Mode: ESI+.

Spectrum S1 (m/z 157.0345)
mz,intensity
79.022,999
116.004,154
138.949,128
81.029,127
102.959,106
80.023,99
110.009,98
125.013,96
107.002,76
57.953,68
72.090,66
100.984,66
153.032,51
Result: Ion formula C4H13O2S2+; adduct and structure open. This scan alone may not settle the call. Observed at 0.1 min.
Fragment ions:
  m/z 79.022 C2H7OS+ (loss of C2H6OS)

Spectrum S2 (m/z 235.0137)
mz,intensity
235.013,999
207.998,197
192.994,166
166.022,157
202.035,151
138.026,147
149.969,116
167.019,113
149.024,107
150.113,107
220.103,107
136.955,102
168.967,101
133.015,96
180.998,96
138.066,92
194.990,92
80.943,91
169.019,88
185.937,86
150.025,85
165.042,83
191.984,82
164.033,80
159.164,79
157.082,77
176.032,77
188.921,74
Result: Tentative composition C8H6F3N2OS+. Observed at 0.3 min.

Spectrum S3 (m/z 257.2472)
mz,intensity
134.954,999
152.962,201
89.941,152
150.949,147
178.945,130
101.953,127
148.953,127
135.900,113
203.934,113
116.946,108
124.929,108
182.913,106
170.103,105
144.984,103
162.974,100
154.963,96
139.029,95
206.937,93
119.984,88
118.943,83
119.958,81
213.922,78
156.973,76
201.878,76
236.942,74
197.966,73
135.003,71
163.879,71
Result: Tentative composition C16H33O2+. Much of the strong signal is not assigned to this ion. Observed at 1.4 min.

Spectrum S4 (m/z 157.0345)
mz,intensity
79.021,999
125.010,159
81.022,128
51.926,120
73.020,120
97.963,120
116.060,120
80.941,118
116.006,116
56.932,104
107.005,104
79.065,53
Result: Ion formula C4H13O2S2+; adduct and structure open. This scan alone may not settle the call. Observed at 2.0 min.

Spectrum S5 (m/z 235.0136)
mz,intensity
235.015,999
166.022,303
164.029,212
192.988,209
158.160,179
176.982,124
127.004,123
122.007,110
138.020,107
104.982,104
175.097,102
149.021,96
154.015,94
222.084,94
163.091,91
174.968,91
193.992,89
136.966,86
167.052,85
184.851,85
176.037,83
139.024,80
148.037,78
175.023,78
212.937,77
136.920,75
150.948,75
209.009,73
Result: Ion formula C8H6F3N2OS+; adduct and structure open. Much of the strong signal is not assigned to this ion. Observed at 3.2 min.

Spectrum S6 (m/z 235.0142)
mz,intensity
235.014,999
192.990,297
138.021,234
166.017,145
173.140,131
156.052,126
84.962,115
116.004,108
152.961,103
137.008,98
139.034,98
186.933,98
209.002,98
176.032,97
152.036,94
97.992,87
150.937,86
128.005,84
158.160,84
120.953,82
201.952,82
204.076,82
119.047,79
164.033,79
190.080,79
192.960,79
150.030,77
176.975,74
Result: Ion formula C8H6F3N2OS+; adduct and structure open. Observed at 5.3 min.

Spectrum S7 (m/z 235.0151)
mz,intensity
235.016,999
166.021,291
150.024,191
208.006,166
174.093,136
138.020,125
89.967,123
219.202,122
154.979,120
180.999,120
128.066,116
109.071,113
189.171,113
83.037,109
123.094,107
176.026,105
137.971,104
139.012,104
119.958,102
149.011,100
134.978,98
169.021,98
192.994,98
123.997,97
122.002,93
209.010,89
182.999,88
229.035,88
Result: Ion formula C8H6F3N2OS+; adduct and structure open. Observed at 6.5 min.

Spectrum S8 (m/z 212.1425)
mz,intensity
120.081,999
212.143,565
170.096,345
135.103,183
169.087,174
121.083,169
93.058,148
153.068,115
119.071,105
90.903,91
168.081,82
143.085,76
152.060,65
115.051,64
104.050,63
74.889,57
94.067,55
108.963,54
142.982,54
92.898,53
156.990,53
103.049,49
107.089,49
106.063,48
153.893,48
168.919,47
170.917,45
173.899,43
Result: Likely formula C15H17N ([M+H]+, ion C15H18N+). This scan alone may not settle the call. Observed at 7.1 min.
Fragment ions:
  m/z 104.050 C7H6N+
  m/z 120.081 C8H10N+ (loss of C7H8)
  m/z 143.085 C11H11+ (loss of C4H7N)
  m/z 168.081 C12H10N+ (loss of C3H8)
  m/z 169.087 C12H11N+•
  m/z 170.096 C12H12N+ (loss of C3H6)
  m/z 212.143 C15H18N+ (precursor)
Ranked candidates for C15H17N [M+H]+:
  N-phenyl-4-propan-2-ylaniline, CC(C)c1ccc(Nc2ccccc2)cc1 (0.28)
  N-phenyl-3-propan-2-ylaniline, CC(C)c1cccc(Nc2ccccc2)c1 (0.06)
  not listed (0.66)

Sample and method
MS platform: maXis
Study design: A mixture of 137 standards at equimolar concentration was serially diluted 1:10 from 10 uM to 100 pM to build a calibration curve. Each sample was injected three times in positive mode, with blanks and solvent washes between runs.
Run type: blank
Method: maXis, positive mode
Study: 137 Standards maXis No Background Positive
